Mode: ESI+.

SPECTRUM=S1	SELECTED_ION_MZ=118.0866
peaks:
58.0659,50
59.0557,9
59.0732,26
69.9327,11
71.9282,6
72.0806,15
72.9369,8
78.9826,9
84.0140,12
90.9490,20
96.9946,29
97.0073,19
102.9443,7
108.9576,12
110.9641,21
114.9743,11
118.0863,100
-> Ion formula C5H12NO2+; adduct and structure open. RT 3.8 min.

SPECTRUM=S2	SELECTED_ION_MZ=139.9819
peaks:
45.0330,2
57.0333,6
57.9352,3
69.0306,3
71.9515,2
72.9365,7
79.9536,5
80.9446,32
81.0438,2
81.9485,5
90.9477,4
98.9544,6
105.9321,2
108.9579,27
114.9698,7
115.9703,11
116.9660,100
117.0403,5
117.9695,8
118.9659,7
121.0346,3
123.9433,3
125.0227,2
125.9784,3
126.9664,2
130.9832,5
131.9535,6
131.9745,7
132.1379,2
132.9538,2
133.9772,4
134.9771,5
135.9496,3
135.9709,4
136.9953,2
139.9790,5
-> Likely inorganic or metal-containing ion. Confidence 0.80. RT 3.7 min.

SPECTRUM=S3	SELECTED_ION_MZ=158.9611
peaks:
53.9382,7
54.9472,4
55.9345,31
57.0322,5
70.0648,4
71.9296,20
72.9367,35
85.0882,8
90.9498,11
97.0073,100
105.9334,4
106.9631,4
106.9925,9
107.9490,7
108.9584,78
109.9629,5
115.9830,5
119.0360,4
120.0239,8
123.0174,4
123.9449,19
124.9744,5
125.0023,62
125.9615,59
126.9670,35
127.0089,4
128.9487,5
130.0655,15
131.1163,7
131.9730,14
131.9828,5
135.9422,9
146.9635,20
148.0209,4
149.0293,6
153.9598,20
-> Likely inorganic or metal-containing ion. Confidence 0.80. RT 3.9 min.

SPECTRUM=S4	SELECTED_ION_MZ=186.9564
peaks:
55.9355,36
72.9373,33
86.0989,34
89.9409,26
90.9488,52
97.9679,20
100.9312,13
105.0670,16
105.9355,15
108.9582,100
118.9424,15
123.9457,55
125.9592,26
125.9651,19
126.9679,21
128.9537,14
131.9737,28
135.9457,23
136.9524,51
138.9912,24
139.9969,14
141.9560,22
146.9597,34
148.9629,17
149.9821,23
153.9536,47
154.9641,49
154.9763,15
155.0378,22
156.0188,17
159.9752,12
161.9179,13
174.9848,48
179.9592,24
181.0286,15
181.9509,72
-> Likely inorganic or metal-containing ion. Confidence 0.65. RT 3.9 min.

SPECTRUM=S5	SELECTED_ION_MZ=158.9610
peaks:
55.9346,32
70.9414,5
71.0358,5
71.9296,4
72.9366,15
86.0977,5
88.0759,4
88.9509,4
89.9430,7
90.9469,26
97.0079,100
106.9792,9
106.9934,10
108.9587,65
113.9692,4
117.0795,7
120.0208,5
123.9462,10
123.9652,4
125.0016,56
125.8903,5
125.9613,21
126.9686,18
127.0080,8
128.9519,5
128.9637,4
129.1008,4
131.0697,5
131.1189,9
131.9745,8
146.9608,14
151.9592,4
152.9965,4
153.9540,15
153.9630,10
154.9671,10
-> Likely inorganic or metal-containing ion. Confidence 0.80. RT 3.9 min.

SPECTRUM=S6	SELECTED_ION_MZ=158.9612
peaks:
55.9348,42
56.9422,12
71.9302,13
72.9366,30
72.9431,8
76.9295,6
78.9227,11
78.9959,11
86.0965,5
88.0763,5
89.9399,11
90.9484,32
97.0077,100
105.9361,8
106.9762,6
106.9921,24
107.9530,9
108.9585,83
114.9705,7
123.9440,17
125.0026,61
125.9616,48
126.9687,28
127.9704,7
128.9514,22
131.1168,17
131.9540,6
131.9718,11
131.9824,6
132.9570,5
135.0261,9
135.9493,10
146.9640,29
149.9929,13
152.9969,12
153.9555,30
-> Likely inorganic or metal-containing ion. Confidence 0.80. RT 3.9 min.

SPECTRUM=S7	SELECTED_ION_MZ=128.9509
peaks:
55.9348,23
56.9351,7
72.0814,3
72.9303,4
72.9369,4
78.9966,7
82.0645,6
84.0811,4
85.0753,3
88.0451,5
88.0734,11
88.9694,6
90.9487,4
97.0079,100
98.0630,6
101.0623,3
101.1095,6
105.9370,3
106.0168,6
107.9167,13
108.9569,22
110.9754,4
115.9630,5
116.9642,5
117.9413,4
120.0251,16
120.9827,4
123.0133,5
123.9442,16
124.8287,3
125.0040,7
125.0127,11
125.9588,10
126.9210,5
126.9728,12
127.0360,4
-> Best ion formula, uncertain: C2H3Cl2O2+. This scan alone may not settle the call. Some main peaks are unassigned, so the spectrum may be mixed. RT 3.7 min.

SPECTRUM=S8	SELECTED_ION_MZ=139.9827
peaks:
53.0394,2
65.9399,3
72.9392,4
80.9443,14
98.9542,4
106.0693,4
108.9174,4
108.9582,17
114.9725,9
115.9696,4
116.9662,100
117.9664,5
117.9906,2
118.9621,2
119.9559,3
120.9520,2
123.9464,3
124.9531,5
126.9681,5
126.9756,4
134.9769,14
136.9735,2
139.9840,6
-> Likely inorganic or metal-containing ion. Confidence 0.65. RT 3.8 min.

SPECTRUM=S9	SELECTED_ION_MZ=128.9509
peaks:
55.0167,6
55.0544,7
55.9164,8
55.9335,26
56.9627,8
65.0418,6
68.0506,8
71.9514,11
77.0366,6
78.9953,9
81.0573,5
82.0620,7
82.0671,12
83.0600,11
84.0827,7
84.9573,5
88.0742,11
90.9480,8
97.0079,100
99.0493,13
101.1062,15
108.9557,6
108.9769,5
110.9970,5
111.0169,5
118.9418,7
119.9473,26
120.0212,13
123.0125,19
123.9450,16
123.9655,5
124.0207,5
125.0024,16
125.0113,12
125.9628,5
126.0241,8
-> Best ion formula, uncertain: C2H3Cl2O2+. This scan alone may not settle the call. Some main peaks are unassigned, so the spectrum may be mixed. RT 3.8 min.

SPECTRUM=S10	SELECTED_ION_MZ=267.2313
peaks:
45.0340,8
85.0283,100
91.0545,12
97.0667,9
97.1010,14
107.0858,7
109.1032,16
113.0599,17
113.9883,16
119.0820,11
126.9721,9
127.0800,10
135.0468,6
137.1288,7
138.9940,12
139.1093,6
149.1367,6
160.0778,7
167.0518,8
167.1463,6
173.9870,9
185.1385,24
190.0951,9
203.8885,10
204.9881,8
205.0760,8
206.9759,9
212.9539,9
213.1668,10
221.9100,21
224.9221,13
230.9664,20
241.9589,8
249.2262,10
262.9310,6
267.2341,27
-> Ion formula C17H31O2+; adduct and structure open. RT 3.8 min.

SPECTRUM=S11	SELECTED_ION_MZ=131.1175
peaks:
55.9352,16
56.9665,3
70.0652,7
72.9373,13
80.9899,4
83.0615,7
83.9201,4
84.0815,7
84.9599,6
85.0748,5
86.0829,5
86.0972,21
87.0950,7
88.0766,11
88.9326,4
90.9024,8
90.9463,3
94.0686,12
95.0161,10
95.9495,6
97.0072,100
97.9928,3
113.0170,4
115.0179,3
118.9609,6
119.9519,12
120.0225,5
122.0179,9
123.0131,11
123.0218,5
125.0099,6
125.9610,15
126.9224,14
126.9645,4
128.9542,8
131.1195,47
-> Best ion formula, uncertain: C6H15N2O+. Some main peaks are unassigned, so the spectrum may be mixed. RT 3.8 min.

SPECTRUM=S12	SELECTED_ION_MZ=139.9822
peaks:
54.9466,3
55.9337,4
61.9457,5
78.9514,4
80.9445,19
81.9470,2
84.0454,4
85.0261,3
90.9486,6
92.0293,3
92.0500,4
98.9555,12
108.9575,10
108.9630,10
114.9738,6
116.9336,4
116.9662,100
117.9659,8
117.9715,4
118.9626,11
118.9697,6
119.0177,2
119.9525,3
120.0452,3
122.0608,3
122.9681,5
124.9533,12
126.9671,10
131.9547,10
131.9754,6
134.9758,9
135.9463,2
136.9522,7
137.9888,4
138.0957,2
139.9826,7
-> Likely inorganic or metal-containing ion. Confidence 0.65. RT 3.8 min.

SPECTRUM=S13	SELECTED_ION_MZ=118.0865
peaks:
51.0709,9
55.9345,8
56.0504,17 "C3H6N+ loss of C2H6O2"
57.9423,5
58.0647,90 "C3H8N+ loss of C2H4O2"
59.9308,8
71.9295,5
72.0806,14 "C4H10N+ loss of CH2O2"
83.0147,21
85.0074,16
90.9448,5
92.0506,7
92.9475,5
97.0077,32
98.9547,5
101.0718,5
103.9582,5
108.9582,28
115.0078,5
116.0573,6
118.0868,100 "C5H12NO2+ (precursor)"
-> Best ion formula, uncertain: C5H12NO2+. Confidence 0.84. RT 3.7 min.

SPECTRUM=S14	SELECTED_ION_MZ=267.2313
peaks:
55.0537,4 "C4H7+"
77.0402,3
83.0826,7
85.0282,100 "C4H5O2+"
86.0308,5
91.0549,4
92.0572,7
95.0852,7 "C7H11+"
97.1049,4
99.0521,13
99.0662,5
105.0736,5
107.0837,13
113.0618,6
117.0711,5
121.1035,3
127.1527,6
148.1111,7
156.0019,5
164.0686,4
168.9223,4
176.9874,4
178.9932,4
204.9478,3
209.1896,6 "C14H25O+ loss of C3H6O"
211.1700,4 "C13H23O2+ loss of C4H8"
212.9420,3
221.9007,4
223.7545,4
231.2159,5
239.9241,3
241.8633,4
246.0048,3
263.9126,7
265.2124,5
267.2317,36 "C17H31O2+ (precursor)"
-> Likely formula C17H30O2 ([M+H]+, ion C17H31O2+). Confidence 0.71. RT 3.8 min.
Chance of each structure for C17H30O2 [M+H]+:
- 46% Hydroprene, CCOC(=O)C=C(C)C=CCC(C)CCCC(C)C
- 5% CCCCCCCC1(C)CCC2C(C1)OC(=O)C2C
- 49% other

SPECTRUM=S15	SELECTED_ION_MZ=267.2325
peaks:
55.0526,8
69.0707,5 "C5H9+"
81.0688,10
84.9605,8
85.0282,100 "C4H5O2+"
86.0353,6
89.0579,5
95.0857,11 "C7H11+"
99.0981,6
105.0367,7
107.0879,8
109.1011,5 "C8H13+"
111.0818,5
113.0589,15 "C6H9O2+"
135.1159,7 "C10H15+"
148.1183,4
151.1485,4 "C11H19+"
158.9796,7
166.0091,10
169.0039,13
183.1335,5
187.9436,4
189.9719,8
191.1786,9 "C14H23+ loss of C3H8O2"
197.0233,5
202.9432,5
204.9463,6
205.1643,4
207.2085,10
211.9761,7
221.9019,13
222.9812,6
224.8794,7
239.9208,11
260.9338,6
267.2348,21 "C17H31O2+ (precursor)"
-> Ion formula C17H31O2+; adduct and structure open. This scan alone may not settle the call. Confidence 0.96. RT 3.8 min.
Chance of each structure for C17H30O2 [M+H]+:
- 29% Hydroprene, CCOC(=O)C=C(C)C=CCC(C)CCCC(C)C
- 7% [(2Z)-3,7-dimethylocta-2,6-dienyl] 4-methylhexanoate, CCC(C)CCC(=O)OCC=C(C)CCC=C(C)C
- 64% other

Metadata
Sample origin: Dictyotales
Acquired on: UHPLC-ESI-MS qTof
Study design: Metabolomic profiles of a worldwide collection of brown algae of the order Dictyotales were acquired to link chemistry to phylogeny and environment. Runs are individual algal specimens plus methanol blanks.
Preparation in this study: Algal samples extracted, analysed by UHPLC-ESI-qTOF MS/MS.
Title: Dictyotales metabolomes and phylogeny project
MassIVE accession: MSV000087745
